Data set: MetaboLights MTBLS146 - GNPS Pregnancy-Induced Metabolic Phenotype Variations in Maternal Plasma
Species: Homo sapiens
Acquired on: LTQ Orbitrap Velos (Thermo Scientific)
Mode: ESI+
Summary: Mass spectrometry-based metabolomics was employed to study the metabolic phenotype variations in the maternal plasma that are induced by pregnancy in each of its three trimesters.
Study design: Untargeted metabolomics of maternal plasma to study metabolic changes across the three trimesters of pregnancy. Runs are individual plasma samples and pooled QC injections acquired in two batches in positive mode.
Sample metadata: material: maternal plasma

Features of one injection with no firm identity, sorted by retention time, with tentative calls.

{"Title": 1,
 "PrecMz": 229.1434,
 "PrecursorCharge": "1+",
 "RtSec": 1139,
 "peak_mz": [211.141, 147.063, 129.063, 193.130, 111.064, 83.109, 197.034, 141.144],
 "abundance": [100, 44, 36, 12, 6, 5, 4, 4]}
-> Tentative composition C12H21O4+. A better scan would help confirm this. Much of the strong signal is not assigned to this ion.

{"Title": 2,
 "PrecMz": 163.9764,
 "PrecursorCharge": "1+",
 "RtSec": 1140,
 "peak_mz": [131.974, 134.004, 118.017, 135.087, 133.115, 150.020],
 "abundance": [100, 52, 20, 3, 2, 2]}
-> Reads as inorganic or metal-containing ion. A better scan would help confirm this.

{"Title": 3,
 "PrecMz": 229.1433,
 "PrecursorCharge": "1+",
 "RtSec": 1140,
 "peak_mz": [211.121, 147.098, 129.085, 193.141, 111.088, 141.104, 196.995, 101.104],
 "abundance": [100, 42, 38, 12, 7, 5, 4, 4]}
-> Tentative composition C12H21O4+. A better scan would help confirm this. Much of the strong signal is not assigned to this ion.

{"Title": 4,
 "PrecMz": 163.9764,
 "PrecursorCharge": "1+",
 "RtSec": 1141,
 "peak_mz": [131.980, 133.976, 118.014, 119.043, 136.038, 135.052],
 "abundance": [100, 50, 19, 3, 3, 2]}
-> Reads as inorganic or metal-containing ion. A better scan would help confirm this.

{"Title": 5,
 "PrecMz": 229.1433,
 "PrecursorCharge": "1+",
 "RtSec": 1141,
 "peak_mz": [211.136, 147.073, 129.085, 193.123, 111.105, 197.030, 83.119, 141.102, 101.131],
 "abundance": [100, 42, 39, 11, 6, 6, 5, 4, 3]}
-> Neutral losses: 2 H2O to 193.123. Tentative composition C12H21O4+. A better scan would help confirm this.

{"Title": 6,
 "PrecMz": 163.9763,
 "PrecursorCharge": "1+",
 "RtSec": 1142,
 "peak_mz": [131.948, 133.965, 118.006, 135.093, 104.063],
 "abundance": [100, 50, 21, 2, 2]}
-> Reads as inorganic or metal-containing ion. A better scan would help confirm this.

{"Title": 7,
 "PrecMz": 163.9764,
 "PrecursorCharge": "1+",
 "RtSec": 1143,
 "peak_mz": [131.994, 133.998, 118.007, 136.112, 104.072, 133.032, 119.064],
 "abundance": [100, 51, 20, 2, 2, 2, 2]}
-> Reads as inorganic or metal-containing ion. A better scan would help confirm this.

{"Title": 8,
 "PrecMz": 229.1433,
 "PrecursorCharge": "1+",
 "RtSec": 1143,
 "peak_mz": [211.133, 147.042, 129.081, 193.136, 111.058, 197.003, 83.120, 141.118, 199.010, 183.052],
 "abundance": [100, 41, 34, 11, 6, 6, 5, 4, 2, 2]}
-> Neutral losses: H2O to 211.133. Tentative composition C12H21O4+. A better scan would help confirm this.

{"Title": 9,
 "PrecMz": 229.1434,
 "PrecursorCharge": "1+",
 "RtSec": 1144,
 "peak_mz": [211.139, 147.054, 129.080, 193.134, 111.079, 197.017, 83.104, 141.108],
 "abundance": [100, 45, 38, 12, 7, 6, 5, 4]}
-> Tentative composition C12H21O4+. A better scan would help confirm this. Much of the strong signal is not assigned to this ion.

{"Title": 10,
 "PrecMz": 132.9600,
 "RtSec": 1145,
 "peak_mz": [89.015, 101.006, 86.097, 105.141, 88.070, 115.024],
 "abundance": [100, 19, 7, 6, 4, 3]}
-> Reads as inorganic or metal-containing ion. A better scan would help confirm this.

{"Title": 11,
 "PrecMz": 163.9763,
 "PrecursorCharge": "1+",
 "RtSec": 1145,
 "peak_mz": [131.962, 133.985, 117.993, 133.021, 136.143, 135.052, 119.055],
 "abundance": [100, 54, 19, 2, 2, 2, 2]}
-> Reads as iron adduct ion (FeC3H8O4+). A better scan would help confirm this.

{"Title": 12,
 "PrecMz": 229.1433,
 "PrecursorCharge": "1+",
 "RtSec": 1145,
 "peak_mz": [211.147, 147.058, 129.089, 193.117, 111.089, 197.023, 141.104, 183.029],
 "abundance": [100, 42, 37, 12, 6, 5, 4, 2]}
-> Ion formula C12H21O4+; adduct and structure open. A better scan would help confirm this. Much of the strong signal is not assigned to this ion.

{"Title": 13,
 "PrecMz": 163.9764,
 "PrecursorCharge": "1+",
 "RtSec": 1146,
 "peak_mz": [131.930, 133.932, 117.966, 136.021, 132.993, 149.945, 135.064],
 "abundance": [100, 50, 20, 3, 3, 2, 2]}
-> Reads as inorganic or metal-containing ion. A better scan would help confirm this.

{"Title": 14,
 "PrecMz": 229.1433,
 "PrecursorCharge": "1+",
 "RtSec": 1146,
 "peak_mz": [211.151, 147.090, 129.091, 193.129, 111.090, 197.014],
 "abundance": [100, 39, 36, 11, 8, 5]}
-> Tentative composition C12H21O4+. A better scan would help confirm this. Much of the strong signal is not assigned to this ion.

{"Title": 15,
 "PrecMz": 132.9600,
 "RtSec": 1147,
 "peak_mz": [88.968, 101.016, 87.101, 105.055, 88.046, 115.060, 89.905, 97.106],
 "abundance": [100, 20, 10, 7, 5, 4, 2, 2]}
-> Reads as inorganic or metal-containing ion. A better scan would help confirm this.
